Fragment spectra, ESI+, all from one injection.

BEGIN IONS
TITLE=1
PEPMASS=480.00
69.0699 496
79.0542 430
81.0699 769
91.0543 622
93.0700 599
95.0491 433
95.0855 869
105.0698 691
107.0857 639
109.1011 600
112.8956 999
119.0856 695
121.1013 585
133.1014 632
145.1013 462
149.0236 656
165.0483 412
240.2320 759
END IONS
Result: Likely inorganic or metal-containing ion. This scan alone may not settle the call. Confidence 0.78. It comes off at 22.3 min.

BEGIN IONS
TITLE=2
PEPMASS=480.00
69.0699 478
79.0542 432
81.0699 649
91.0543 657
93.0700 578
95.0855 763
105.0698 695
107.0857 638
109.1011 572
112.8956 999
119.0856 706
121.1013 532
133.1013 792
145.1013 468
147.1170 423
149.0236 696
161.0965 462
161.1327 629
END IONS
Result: Likely inorganic or metal-containing ion. This scan alone may not settle the call. Confidence 0.78. It comes off at 22.4 min.

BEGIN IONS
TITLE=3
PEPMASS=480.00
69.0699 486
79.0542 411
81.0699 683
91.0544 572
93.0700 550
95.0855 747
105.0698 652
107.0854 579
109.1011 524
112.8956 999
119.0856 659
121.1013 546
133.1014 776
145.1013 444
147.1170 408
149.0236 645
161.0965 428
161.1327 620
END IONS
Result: Likely inorganic or metal-containing ion. This scan alone may not settle the call. Confidence 0.78. It comes off at 22.4 min.

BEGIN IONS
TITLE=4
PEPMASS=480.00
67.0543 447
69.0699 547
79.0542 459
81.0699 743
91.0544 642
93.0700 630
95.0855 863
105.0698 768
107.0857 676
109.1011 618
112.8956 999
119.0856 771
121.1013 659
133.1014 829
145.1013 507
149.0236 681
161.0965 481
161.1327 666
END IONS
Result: Likely inorganic or metal-containing ion. This scan alone may not settle the call. Confidence 0.78. It comes off at 22.4 min.

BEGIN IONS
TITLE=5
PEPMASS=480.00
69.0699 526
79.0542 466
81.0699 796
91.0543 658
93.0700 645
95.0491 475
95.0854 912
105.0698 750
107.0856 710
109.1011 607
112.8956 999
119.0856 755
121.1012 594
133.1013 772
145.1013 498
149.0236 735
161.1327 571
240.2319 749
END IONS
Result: Likely inorganic or metal-containing ion. This scan alone may not settle the call. Confidence 0.78. It comes off at 22.4 min.

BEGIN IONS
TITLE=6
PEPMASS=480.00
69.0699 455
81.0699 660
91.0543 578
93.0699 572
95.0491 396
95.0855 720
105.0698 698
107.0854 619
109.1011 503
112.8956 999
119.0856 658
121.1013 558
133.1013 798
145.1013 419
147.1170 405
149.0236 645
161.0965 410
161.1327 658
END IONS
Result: Likely inorganic or metal-containing ion. This scan alone may not settle the call. Confidence 0.78. It comes off at 22.4 min.

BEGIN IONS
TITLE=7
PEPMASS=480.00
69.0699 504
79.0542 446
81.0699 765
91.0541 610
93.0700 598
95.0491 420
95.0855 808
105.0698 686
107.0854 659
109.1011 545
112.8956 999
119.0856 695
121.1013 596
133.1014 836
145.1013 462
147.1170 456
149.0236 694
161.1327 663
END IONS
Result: Likely inorganic or metal-containing ion. This scan alone may not settle the call. Confidence 0.78. It comes off at 22.4 min.

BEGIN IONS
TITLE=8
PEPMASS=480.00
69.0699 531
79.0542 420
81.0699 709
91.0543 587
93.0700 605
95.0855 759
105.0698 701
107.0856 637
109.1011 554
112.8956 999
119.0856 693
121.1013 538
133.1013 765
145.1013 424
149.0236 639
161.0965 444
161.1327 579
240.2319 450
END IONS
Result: Likely inorganic or metal-containing ion. This scan alone may not settle the call. Confidence 0.78. It comes off at 22.4 min.

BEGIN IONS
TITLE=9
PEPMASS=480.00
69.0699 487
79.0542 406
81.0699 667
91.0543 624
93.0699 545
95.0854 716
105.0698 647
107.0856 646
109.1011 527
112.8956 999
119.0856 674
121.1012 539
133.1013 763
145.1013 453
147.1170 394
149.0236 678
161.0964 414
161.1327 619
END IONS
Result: Likely inorganic or metal-containing ion. This scan alone may not settle the call. Confidence 0.78. It comes off at 22.4 min.

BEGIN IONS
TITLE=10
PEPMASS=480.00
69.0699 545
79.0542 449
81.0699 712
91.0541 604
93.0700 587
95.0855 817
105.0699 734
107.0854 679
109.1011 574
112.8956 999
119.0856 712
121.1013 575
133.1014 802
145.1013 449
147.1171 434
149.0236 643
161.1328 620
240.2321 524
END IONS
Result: Likely inorganic or metal-containing ion. This scan alone may not settle the call. Confidence 0.78. It comes off at 22.4 min.

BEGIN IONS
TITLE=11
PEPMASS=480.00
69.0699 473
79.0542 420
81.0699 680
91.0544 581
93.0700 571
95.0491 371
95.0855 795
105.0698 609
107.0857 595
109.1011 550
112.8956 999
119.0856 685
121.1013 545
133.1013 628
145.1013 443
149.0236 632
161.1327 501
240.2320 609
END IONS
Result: Likely inorganic or metal-containing ion. This scan alone may not settle the call. Confidence 0.78. It comes off at 22.4 min.

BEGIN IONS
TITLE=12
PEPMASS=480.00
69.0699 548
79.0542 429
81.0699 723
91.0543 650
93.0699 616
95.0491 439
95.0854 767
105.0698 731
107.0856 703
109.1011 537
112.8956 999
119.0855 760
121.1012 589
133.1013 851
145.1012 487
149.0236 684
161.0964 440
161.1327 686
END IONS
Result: Likely inorganic or metal-containing ion. This scan alone may not settle the call. Confidence 0.78. It comes off at 22.4 min.

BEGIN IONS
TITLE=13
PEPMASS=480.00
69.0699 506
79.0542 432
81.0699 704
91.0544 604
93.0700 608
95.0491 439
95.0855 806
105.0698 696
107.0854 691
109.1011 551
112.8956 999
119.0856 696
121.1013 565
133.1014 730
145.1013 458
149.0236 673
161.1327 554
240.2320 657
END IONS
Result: Likely inorganic or metal-containing ion. This scan alone may not settle the call. Confidence 0.78. It comes off at 22.4 min.

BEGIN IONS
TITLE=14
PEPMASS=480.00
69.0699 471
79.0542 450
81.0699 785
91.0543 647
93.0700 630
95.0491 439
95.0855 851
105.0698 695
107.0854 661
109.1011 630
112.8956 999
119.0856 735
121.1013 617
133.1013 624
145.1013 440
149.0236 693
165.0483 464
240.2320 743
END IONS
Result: Likely inorganic or metal-containing ion. This scan alone may not settle the call. Confidence 0.78. It comes off at 22.3 min.

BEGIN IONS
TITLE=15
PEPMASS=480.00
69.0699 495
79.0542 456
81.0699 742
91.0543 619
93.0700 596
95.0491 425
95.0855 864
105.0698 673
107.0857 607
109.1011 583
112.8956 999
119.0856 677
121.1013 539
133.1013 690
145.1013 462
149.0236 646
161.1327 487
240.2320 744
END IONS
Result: Likely inorganic or metal-containing ion. This scan alone may not settle the call. Confidence 0.78. It comes off at 22.4 min.

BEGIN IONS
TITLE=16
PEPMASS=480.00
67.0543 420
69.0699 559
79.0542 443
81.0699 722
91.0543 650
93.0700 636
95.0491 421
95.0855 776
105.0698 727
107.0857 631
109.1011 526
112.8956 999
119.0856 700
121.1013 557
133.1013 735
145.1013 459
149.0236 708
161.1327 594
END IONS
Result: Likely inorganic or metal-containing ion. This scan alone may not settle the call. Confidence 0.78. It comes off at 22.5 min.

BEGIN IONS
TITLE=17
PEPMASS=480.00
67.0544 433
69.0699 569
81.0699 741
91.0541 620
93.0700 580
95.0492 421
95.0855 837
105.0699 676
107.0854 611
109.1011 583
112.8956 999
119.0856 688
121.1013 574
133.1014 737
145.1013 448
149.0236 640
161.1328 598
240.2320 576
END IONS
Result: Likely inorganic or metal-containing ion. This scan alone may not settle the call. Confidence 0.78. It comes off at 22.4 min.

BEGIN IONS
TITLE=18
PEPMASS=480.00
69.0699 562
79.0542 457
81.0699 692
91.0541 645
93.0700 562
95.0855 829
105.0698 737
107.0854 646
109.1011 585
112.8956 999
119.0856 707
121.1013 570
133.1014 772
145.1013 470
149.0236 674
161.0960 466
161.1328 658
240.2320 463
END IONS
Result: Likely inorganic or metal-containing ion. This scan alone may not settle the call. Confidence 0.78. It comes off at 22.4 min.

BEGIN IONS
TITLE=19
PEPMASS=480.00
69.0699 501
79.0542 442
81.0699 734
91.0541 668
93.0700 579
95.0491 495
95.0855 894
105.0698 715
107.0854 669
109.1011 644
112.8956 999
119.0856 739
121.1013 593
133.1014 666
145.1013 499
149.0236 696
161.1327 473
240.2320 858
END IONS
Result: Likely inorganic or metal-containing ion. This scan alone may not settle the call. Confidence 0.78. It comes off at 22.4 min.

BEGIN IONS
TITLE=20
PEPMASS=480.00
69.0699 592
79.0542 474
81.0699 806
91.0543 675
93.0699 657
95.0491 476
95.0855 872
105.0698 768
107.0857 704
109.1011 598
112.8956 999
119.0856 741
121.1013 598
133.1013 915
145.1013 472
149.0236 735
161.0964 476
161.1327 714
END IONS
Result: Likely inorganic or metal-containing ion. This scan alone may not settle the call. Confidence 0.78. It comes off at 22.4 min.

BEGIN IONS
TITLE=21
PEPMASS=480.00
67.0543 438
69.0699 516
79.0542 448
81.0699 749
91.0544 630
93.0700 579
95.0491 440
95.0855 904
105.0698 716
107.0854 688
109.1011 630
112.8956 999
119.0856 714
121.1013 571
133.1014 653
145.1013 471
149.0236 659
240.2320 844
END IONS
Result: Likely inorganic or metal-containing ion. This scan alone may not settle the call. Confidence 0.78. It comes off at 22.4 min.

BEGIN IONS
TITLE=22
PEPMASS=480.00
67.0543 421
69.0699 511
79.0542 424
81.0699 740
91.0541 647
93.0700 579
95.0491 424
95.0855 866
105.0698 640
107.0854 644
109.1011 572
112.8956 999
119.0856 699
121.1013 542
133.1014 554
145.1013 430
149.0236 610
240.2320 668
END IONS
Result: Likely inorganic or metal-containing ion. This scan alone may not settle the call. Confidence 0.78. It comes off at 22.3 min.

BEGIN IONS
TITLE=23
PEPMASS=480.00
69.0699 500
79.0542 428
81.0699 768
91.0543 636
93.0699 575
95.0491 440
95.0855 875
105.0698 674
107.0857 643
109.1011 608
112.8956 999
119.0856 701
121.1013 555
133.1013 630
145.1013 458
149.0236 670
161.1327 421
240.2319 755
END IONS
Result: Likely inorganic or metal-containing ion. This scan alone may not settle the call. Confidence 0.78. It comes off at 22.4 min.

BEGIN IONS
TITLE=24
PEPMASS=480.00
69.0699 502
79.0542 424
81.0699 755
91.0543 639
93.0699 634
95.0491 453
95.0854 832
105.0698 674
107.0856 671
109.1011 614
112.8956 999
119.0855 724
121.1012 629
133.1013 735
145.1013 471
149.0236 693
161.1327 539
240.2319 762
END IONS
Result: Likely inorganic or metal-containing ion. This scan alone may not settle the call. Confidence 0.78. It comes off at 22.4 min.

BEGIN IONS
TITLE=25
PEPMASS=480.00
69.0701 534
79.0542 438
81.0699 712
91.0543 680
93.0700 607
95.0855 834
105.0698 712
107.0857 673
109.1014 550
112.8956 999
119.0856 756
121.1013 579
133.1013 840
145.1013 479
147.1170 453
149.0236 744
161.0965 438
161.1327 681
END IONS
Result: Likely inorganic or metal-containing ion. This scan alone may not settle the call. Confidence 0.78. It comes off at 22.4 min.

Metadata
Species named by the depositors: Water
Material: river water passive sampler extract
Method: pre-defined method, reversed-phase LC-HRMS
